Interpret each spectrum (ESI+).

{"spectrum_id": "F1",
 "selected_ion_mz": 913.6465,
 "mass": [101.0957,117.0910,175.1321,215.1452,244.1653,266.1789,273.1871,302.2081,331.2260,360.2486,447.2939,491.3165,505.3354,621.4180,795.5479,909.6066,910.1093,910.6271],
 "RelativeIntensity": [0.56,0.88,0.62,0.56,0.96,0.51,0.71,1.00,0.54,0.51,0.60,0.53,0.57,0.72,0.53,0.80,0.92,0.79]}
By mass alone: 117.0910 C6H13O2+, 101.0957 C6H13O+. It comes off at 536 s.

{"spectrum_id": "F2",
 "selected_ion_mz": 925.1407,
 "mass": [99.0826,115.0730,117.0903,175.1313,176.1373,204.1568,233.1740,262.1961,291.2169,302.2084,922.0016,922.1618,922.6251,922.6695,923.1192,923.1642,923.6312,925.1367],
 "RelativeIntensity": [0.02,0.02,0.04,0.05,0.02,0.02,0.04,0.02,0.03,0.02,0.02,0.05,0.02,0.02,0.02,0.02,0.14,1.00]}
Unassigned. It comes off at 533 s.

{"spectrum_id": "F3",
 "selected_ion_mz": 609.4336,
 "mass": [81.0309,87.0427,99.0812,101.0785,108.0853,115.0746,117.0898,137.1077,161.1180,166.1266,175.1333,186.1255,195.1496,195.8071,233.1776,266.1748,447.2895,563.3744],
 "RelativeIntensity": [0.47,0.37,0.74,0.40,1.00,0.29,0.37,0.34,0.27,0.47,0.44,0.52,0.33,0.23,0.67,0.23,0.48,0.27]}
By mass alone: 137.1077 C8H13N2+. It comes off at 533 s.

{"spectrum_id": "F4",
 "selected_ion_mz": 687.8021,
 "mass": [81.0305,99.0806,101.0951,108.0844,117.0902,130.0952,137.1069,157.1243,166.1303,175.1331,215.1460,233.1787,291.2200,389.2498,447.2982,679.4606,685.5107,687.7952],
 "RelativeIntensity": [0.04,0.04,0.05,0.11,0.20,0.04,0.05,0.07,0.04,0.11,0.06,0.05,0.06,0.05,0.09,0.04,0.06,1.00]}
By mass alone: 137.1069 C8H13N2+, 99.0806 C6H11O+. It comes off at 533 s.

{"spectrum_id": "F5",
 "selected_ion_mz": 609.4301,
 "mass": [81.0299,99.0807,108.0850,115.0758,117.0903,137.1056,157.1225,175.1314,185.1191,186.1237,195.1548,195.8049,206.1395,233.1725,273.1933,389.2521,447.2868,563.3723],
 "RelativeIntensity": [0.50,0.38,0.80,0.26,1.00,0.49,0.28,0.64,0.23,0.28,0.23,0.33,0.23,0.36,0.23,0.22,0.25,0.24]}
By mass alone: 157.1225 C9H17O2+, 115.0758 C6H11O2+, 99.0807 C6H11O+. It comes off at 534 s.

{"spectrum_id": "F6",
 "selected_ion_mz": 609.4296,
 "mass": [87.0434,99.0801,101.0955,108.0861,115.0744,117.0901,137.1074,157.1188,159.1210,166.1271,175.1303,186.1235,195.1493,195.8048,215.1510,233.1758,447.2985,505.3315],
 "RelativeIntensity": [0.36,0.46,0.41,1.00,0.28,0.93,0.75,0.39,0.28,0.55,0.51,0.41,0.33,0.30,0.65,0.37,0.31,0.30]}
By mass alone: 137.1074 C8H13N2+, 99.0801 C6H11O+, 87.0434 C4H7O2+. It comes off at 533 s.

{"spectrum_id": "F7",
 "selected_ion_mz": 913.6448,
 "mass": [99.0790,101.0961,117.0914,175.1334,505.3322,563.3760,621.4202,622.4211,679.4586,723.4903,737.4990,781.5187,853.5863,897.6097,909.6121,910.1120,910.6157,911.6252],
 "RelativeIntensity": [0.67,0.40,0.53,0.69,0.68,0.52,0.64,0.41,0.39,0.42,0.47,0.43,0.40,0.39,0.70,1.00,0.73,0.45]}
By mass alone: 117.0914 C6H13O2+, 101.0961 C6H13O+. It comes off at 534 s.

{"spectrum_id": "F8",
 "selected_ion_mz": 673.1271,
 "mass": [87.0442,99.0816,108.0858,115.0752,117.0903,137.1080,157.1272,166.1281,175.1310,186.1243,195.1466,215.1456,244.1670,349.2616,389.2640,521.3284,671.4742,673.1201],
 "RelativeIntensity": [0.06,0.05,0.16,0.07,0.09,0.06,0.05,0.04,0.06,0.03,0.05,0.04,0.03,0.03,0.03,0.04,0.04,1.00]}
By mass alone: 115.0752 C6H11O2+, 87.0442 C4H7O2+. It comes off at 536 s.
